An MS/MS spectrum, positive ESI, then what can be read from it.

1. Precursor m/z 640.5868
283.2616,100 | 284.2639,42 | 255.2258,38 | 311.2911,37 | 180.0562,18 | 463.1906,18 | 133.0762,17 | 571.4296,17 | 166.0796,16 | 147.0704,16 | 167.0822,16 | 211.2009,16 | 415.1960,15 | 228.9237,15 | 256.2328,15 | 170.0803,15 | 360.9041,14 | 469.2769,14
Tentative composition C39H78NO5+. Some main peaks are unassigned, so the spectrum may be mixed. RT 574 s.

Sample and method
Sample origin: Porites
Mass spectrometer: maXis
Study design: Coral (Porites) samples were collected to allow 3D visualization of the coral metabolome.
Material: coral tissue
Project: 3D Coral Metabolomics
